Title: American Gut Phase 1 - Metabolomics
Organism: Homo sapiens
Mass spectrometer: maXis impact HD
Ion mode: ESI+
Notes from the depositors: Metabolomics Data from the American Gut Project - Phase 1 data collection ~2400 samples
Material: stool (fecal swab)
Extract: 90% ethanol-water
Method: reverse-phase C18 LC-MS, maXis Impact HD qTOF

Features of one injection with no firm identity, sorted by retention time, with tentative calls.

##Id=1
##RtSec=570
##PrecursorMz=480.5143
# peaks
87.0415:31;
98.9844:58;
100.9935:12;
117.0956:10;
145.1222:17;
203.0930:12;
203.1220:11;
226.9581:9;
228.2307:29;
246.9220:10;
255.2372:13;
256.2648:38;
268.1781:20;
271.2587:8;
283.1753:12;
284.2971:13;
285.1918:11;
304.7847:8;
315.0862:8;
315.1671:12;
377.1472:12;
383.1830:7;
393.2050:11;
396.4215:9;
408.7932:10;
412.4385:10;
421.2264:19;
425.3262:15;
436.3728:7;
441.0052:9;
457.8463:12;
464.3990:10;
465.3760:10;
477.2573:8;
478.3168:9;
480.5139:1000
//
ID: Ion formula probably C32H66NO+. A better scan would help confirm this.

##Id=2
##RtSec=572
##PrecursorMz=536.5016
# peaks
107.0864:99;
125.9315:145;
132.1032:63;
175.1315:61 = C9H19O3+;
178.8834:69;
225.0444:63;
243.1710:74;
252.2627:122;
265.1799:69 = C16H25O3+;
265.2697:61;
267.2729:86;
270.2285:76;
279.2202:74;
281.3070:231;
282.2781:1000 = C18H36NO+;
283.2809:333;
284.2551:66;
299.3052:117;
300.3014:155;
311.2935:206 = C20H39O2+;
318.7851:99;
321.2195:79;
377.1271:69;
493.2589:81;
493.3699:147;
493.8618:63;
503.0620:71;
516.2968:107;
518.4917:117 = C34H64NO2+ (loss of H2O);
520.4954:74;
533.3715:340;
533.7626:79;
534.2457:96;
534.3495:122;
534.4404:140;
536.5043:267 = C34H66NO3+ precursor
//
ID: Ion formula probably C34H66NO3+.

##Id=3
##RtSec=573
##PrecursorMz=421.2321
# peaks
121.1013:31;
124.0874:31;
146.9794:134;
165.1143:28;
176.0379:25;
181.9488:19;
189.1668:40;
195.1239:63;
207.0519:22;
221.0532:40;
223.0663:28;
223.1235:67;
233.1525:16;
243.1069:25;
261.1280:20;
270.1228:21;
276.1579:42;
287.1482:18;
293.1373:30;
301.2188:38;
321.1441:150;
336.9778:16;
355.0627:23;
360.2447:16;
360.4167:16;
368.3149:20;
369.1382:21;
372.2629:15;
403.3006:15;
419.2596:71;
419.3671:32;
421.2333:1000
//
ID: [M+Na]+ of C18H39O7P; best candidate, uncertain: Tri(butoxyethyl)phosphate, CCCCOCCOP(=O)(OCCOCCCC)OCCOCCCC.

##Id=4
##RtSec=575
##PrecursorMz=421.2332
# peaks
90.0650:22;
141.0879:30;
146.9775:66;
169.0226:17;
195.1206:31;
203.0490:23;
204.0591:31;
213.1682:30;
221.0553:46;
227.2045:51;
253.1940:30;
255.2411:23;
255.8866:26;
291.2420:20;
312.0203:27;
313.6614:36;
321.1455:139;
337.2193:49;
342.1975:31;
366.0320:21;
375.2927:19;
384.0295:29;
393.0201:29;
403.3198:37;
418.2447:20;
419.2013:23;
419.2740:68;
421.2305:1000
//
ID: Ion formula probably C18H39NaO7P+.

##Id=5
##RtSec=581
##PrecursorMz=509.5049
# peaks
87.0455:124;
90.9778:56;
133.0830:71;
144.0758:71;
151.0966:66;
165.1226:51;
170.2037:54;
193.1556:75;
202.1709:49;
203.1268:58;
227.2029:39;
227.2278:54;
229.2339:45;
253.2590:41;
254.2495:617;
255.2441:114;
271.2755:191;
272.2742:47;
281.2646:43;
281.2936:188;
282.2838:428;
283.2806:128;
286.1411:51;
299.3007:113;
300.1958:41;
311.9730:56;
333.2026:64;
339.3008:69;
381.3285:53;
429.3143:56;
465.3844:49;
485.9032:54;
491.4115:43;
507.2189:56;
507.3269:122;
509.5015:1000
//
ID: Ion formula probably C32H65N2O2+. A better scan would help confirm this.

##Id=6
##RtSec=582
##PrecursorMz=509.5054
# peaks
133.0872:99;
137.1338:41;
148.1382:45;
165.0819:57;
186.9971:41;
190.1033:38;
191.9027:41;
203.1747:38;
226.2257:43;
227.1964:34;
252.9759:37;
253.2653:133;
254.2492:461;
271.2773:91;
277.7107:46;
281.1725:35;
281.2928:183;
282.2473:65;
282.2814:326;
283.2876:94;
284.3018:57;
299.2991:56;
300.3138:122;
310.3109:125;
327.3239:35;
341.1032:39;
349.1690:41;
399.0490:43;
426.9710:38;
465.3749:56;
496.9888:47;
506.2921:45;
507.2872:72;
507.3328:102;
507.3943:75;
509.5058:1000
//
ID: Ion formula probably C32H65N2O2+. A better scan would help confirm this.

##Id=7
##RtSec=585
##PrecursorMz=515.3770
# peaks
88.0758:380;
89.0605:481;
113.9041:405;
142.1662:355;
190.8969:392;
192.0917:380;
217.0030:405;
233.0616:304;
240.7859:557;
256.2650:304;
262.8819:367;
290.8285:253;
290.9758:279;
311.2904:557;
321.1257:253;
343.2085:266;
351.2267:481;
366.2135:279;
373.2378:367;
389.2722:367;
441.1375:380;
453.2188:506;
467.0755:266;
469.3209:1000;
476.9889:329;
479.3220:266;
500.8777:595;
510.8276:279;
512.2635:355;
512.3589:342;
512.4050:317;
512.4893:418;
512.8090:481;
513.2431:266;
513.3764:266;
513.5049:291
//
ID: Small ions: 89.0605 C4H9O2+, 88.0758 C4H10NO+. No confident formula. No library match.

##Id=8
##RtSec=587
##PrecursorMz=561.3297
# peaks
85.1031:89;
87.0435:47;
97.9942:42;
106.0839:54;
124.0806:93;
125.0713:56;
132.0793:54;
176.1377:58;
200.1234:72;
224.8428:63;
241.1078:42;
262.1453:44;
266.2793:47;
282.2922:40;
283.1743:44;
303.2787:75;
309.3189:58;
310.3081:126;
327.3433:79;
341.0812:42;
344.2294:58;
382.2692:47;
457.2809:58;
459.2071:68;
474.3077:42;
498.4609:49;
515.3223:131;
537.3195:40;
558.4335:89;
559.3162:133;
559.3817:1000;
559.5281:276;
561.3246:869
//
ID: Losses from the precursor: CH2O2 to 515.3223. Small ions: 125.0713 C6H9N2O+. No confident formula. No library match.

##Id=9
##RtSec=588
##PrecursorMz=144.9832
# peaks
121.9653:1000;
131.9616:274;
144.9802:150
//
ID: Ion formula probably C5H2N2NaS+. A better scan would help confirm this. Much of the strong signal is not assigned to this ion.

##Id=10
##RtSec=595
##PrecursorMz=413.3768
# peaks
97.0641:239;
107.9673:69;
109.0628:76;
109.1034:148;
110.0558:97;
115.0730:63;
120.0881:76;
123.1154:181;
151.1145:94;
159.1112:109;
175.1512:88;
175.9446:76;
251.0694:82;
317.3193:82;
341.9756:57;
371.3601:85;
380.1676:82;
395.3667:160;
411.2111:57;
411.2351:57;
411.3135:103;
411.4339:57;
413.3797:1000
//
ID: The ion is C29H49O+.

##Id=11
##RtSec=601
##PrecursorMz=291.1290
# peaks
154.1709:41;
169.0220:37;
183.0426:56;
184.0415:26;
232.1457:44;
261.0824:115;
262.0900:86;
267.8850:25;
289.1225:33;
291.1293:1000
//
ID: The ion is C20H20P+.

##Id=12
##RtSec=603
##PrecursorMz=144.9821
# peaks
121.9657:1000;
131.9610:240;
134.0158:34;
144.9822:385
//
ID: Likely inorganic or metal-containing ion.

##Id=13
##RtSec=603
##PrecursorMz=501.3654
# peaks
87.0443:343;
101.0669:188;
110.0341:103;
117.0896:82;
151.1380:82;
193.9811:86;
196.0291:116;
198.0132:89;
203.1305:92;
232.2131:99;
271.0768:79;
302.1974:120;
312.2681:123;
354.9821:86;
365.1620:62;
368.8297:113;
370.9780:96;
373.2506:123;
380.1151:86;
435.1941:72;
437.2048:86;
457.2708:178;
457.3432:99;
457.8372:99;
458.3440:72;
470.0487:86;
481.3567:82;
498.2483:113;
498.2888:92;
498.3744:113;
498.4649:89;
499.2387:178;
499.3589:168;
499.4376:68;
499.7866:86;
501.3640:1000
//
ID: Losses from the precursor: HF to 481.3567. Small ions: 110.0341 C4H4N3O+, 87.0443 C4H7O2+. No confident formula. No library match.

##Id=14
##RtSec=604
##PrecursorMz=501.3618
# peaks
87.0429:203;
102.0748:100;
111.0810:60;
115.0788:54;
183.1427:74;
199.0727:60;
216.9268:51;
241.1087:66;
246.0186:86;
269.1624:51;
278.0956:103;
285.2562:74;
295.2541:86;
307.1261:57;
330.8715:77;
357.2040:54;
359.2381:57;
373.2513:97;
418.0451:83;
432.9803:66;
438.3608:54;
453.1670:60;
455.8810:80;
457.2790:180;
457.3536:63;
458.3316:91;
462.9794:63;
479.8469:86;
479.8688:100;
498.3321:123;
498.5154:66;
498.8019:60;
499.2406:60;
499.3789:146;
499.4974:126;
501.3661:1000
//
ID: Small ions: 111.0810 C7H11O+, 87.0429 C4H7O2+. No confident formula. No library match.

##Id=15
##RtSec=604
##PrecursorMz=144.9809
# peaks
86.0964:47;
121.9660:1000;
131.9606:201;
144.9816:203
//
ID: Likely inorganic or metal-containing ion.
